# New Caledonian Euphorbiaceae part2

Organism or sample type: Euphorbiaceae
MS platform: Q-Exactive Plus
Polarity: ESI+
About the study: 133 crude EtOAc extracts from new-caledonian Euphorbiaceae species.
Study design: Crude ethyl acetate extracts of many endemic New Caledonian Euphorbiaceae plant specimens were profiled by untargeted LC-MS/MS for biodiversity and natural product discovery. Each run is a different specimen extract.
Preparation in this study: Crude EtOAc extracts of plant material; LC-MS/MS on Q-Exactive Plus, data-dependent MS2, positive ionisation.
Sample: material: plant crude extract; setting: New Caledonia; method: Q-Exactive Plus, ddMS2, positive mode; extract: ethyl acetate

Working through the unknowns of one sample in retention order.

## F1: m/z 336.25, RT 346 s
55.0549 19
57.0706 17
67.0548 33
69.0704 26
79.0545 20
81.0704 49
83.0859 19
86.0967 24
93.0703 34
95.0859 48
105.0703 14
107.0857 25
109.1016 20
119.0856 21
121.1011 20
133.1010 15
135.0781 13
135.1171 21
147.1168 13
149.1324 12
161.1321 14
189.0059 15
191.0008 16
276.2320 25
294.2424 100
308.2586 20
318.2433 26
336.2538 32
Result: Fragments with one fitting formula: 119.0856 C9H11+, 107.0857 C8H11+, 95.0859 C7H11+, 93.0703 C7H9+, 86.0967 C5H12N+, 81.0704 C6H9+, 69.0704 C5H9+, 67.0548 C5H7+.

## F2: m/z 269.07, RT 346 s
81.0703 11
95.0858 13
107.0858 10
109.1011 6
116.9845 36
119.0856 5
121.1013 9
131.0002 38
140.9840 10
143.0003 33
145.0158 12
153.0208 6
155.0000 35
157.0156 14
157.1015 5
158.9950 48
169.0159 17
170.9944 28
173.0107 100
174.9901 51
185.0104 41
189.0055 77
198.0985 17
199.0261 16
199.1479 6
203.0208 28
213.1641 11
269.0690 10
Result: Likely metal adduct ion. Estimated probability 0.51.

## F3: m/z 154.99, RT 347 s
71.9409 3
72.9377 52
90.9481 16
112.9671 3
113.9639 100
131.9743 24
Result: Likely inorganic or metal-containing ion. Estimated probability 0.80.
